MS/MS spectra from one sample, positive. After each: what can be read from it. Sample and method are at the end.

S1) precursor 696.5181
89.062|77 (C4H9O2+)
101.070|80
133.086|70 (C6H13O3+)
163.144|55
177.113|70 (C8H17O4+)
237.151|94
241.158|61 (C17H21O+)
260.971|70
292.264|50 (C19H34NO+)
305.053|70
309.278|999 (C20H37O2+)
310.285|209
311.295|130 (C20H39O2+)
312.297|59
315.217|51 (C17H31O5+)
327.188|61
341.764|52
375.155|50
437.836|125
444.074|54
451.360|74 (C24H51O7+)
461.326|53
497.232|62
497.295|64 (C23H45O11+)
585.393|63
658.412|70
679.488|130
693.911|89
What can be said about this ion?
Likely formula C36H70O11 ([M+NH4]+, ion C36H74NO11+). A better scan would help confirm this. Confidence 0.77. Retention 7.7 min.
Candidates for C36H70O11 [M+NH4]+, with the chance of each: CCCCCCCCC=CCCCCCCCC(=O)OCCOCCOCCOCCOCCOCCOCCOCCOCCO (0.48) | other (0.52)

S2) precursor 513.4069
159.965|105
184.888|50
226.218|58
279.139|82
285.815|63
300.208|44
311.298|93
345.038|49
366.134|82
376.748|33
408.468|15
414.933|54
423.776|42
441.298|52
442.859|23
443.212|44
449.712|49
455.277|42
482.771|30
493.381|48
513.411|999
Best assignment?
Ion formula probably C28H58NaO6+. Another ion of the same compound would help confirm this. Retention 8.6 min.

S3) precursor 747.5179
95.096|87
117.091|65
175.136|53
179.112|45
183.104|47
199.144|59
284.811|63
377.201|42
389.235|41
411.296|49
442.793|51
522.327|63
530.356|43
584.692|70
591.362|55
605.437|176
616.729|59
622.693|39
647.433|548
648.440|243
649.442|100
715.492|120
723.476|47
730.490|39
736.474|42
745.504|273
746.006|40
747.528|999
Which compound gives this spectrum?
Losses from the precursor: CH4O to 715.492. Formula candidates: C42H71N2O9+ (72% of fragment height). Retention 8.1 min.

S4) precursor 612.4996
89.055|35
117.090|47 (C6H13O2+)
133.088|170
139.114|67 (C9H15O+)
155.175|57
177.110|70
177.136|64
191.906|52
284.170|37 (C11H26NO7+)
304.993|46
311.299|60
313.313|40 (C20H41O2+)
329.316|39
339.255|47
344.812|37
371.209|38
427.205|52
445.238|33
511.319|37
519.772|45
520.781|44
540.460|94 (C32H62NO5+ (loss of H8O4))
579.470|36
595.386|57
595.474|366 (C32H67O9+ (loss of NH3))
596.487|53
608.933|32
612.505|999 (C32H70NO9+ (precursor))
What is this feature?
Ion formula probably C32H70NO9+. A better scan would help confirm this. Confidence 0.73. Retention 7.9 min.

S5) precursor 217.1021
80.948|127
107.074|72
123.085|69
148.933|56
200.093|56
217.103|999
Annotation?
Likely inorganic or metal-containing ion. A better scan would help confirm this. Confidence 0.75. Retention 9.8 min.

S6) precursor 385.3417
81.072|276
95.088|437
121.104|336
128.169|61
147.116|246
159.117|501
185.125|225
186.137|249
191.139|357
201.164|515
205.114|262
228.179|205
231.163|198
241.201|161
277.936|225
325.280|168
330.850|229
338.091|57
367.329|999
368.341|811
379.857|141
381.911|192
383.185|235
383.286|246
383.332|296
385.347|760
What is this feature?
Losses from the precursor: H2O to 367.329. Formula candidates: C22H45N2O3+ (43% of fragment height). Top candidate: [M+H]+ of C22H44N2O3. If C22H45N2O3+: assigned ions: 367.329 C22H43N2O2+, 201.164 C15H21+, 191.139 C8H19N2O3+, 159.117 C12H15+, 147.116 C11H15+. Retention 8.0 min.

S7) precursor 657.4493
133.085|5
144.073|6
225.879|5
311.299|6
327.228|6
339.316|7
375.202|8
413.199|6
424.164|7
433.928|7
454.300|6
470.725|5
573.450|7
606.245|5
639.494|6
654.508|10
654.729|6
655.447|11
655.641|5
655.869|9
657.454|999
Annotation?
Ion formula probably C34H66NaO10+. Another ion of the same compound would help confirm this. Retention 7.7 min.

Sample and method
Species: Homo sapiens
Instrument: maXis
Study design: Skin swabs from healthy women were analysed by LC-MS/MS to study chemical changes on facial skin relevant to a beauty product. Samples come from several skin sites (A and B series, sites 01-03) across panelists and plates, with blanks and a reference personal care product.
Run details: extract: ethanol-water 1:1; clinical group: healthy; material: facial skin swab; method: C18 reverse phase, ESI positive, maXis
Dataset: Shiseido skin samples
